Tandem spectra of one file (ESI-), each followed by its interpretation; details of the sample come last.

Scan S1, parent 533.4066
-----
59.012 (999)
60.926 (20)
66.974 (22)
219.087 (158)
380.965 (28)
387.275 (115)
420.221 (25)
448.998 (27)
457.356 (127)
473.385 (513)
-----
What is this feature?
Mass differences fit C2H4O2 to 473.385. Formula candidates: C30H53N4O4-, score 0.13. It comes off at 236 s. Energy setting: 32.5.

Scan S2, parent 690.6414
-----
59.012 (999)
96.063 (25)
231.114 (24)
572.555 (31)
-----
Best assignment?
The ion is C44H84NO4-. Another ion of the same compound would help confirm this. Much of the strong signal is not assigned to this ion. It comes off at 215 s. Energy setting: 32.5.

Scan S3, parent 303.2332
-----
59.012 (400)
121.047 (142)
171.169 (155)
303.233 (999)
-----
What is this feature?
Ion formula probably C20H31O2-. It comes off at 290 s. Energy setting: 32.5.

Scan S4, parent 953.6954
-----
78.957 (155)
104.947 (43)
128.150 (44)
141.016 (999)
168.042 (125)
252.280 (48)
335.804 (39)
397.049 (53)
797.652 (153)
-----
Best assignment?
Ion formula probably C51H99N2NaO10P-. Another ion of the same compound would help confirm this. Confidence 0.84. It comes off at 207 s. Energy setting: 32.5.

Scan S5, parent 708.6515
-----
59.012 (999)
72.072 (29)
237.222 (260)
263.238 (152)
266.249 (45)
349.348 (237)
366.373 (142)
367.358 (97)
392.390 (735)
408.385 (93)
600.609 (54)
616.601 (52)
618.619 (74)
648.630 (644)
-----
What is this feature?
The ion is C44H86NO5-. It comes off at 219 s. Energy setting: 32.5.

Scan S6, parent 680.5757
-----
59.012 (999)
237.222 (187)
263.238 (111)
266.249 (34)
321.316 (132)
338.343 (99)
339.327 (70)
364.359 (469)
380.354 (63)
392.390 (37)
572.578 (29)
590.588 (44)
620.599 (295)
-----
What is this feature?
The ion is C42H79ClNO3-. Another ion of the same compound would help confirm this. The spectrum may be mixed. It comes off at 213 s. Energy setting: 32.5.

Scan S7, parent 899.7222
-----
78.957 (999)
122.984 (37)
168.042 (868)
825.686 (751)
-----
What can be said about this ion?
The ion is C51H100N2O8P-. It comes off at 210 s. Energy setting: 32.5.

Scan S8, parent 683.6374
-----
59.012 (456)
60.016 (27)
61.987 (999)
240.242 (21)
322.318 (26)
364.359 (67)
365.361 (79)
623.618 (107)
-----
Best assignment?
The ion is C42H84NO5-. What was isolated is the M+1 isotope of that ion. The spectrum may be mixed. It comes off at 215 s. Energy setting: 32.5.

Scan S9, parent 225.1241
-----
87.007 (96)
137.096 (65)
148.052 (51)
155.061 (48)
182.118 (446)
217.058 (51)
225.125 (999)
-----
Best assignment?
Ion C11H17N2O3-, likely [M-H]- of C11H18N2O3; structure open. Likely class: Diazines. This scan alone may not settle the call. Confidence 0.91. It comes off at 230 s. Energy setting: 32.5.
Structure candidates for C11H18N2O3 [M-H]-, most likely first: 24% pentobarbital, CCCC(C)C1(CC)C(=O)NC(=O)NC1=O; 18% Amobarbital, CCC1(CCC(C)C)C(=O)N=C(O)NC1=O; 5% 5-ethyl-5-pentan-3-yl-1,3-diazinane-2,4,6-trione, CCC(CC)C1(CC)C(=O)NC(=O)NC1=O; 5% 5-ethyl-5-pentyl-1,3-diazinane-2,4,6-trione, CCCCCC1(CC)C(=O)NC(=O)NC1=O; 3% 5-butyl-5-propyl-1,3-diazinane-2,4,6-trione, CCCCC1(CCC)C(=O)NC(=O)NC1=O; 45% not listed
Peak assignments: 225.125 C11H17N2O3- (precursor); 182.118 C10H16NO2-; 155.061 C10H7N2-; 148.052 C9H8O2-•; 137.096 C9H13O-

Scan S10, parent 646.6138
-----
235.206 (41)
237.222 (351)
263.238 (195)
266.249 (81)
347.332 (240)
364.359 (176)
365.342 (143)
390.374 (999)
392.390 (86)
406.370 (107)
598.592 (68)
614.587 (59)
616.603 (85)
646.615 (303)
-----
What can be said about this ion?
The ion is C42H80NO3-. It comes off at 214 s. Energy setting: 32.5.

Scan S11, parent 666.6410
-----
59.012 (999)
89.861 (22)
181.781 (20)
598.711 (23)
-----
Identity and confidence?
Ion formula probably C42H84NO4-. Much of the strong signal is not assigned to this ion. It comes off at 218 s. Energy setting: 32.5.

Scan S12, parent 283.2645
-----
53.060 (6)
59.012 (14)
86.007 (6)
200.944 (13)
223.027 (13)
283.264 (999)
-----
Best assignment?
Ion formula probably C18H35O2-. It comes off at 288 s. Energy setting: 32.5.

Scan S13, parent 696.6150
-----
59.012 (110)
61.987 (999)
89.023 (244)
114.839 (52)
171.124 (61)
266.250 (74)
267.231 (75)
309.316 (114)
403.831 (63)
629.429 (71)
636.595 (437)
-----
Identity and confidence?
Ion formula probably C42H82NO6-. Much of the strong signal is not assigned to this ion. It comes off at 212 s. Energy setting: 32.5.

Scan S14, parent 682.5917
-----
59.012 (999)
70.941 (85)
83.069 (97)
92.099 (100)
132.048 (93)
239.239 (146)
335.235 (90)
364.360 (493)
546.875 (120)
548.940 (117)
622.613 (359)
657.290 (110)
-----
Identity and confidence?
Ion formula probably C42H81ClNO3-. Another ion of the same compound would help confirm this. Much of the strong signal is not assigned to this ion. The spectrum may be mixed. It comes off at 217 s. Energy setting: 32.5.

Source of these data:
Organism or sample type: Homo sapiens
Instrument: Thermo Q Exactive Orbitrap
Preparation in this study: 10 uL whole blood extracted with 90 uL cold methanol, vortexed, centrifuged. Reversed-phase C18 (Kinetex), Q Exactive Orbitrap, positive and negative modes, full MS 125-1500 m/z, top 10 data-dependent MS2.
Extract: methanol
Material: whole blood
Method: reversed-phase C18, negative mode
Clinical group: maple syrup urine disease
This injection: disease state: MSUD
Dataset: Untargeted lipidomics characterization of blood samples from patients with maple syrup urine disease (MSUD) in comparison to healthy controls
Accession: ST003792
